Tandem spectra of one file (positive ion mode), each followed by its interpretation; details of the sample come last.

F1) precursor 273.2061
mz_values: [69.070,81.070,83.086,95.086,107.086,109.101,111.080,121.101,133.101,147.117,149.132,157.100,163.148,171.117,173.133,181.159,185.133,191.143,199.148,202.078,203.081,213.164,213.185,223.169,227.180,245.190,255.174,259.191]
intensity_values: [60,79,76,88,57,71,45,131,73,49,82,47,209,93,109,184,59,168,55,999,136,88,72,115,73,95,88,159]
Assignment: Ion C15H29O4+, likely [M+H]+ of C15H28O4; structure open. Retention 10.3 min.

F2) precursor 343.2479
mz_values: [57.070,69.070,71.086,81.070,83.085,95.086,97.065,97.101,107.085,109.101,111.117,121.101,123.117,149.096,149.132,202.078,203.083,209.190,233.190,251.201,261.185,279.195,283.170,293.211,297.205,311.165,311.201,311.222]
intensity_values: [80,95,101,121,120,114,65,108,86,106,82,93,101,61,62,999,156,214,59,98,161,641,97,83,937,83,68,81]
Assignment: Ion C19H35O5+, likely [M+H]+ of C19H34O5; structure open. Retention 10.3 min.
Annotated peaks: m/z 57.070 C4H9+ | m/z 69.070 C5H9+ | m/z 71.086 C5H11+ | m/z 81.070 C6H9+ | m/z 83.085 C6H11+ | m/z 95.086 C7H11+ | m/z 97.065 C6H9O+ | m/z 97.101 C7H13+ | m/z 107.085 C8H11+ | m/z 109.101 C8H13+ | m/z 111.117 C8H15+ | m/z 121.101 C9H13+ | m/z 123.117 C9H15+ | m/z 149.096 C10H13O+ loss of C9H22O4 | m/z 149.132 C11H17+ loss of C8H18O5 | m/z 209.190 C14H25O+ loss of C5H10O4 | m/z 233.190 C16H25O+ loss of C3H10O4 | m/z 251.201 C16H27O2+ loss of C3H8O3 | m/z 261.185 C17H25O2+ loss of C2H10O3 | m/z 279.195 C17H27O3+ loss of C2H8O2 | m/z 293.211 C18H29O3+ loss of CH6O2 | m/z 297.205 C17H29O4+ loss of C2H6O | m/z 311.222 C18H31O4+ loss of CH4O

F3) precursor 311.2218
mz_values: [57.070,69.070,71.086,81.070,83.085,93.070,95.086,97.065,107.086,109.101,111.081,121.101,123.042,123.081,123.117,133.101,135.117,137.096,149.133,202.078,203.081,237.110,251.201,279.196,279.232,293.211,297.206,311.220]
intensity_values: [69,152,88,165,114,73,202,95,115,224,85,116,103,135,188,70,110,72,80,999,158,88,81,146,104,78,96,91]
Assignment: Ion formula C18H31O4+; adduct and structure open. Retention 10.3 min.
Annotated peaks: m/z 57.070 C4H9+ | m/z 69.070 C5H9+ | m/z 71.086 C5H11+ | m/z 81.070 C6H9+ | m/z 83.085 C6H11+ | m/z 93.070 C7H9+ | m/z 95.086 C7H11+ | m/z 97.065 C6H9O+ | m/z 107.086 C8H11+ | m/z 109.101 C8H13+ | m/z 111.081 C7H11O+ | m/z 121.101 C9H13+ loss of C9H18O4 | m/z 123.117 C9H15+ loss of C9H16O4 | m/z 133.101 C10H13+ loss of C8H18O4 | m/z 135.117 C10H15+ loss of C8H16O4 | m/z 137.096 C9H13O+ loss of C9H18O3 | m/z 149.133 C11H17+ loss of C7H14O4 | m/z 251.201 C16H27O2+ loss of C2H4O2 | m/z 279.196 C17H27O3+ loss of CH4O | m/z 293.211 C18H29O3+ loss of H2O | m/z 297.206 C17H29O4+ loss of CH2 | m/z 311.220 C18H31O4+ (precursor)

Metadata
Listed for the study as a whole: Synechococcus, environmental samples
Mass spectrometer: Orbitrap Exploris 480
Material: DOM extract with low algal extract (5 ug)
Method: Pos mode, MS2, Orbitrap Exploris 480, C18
Study: DOM Interlab Ring Trial LCMS - Lab 26
Accession: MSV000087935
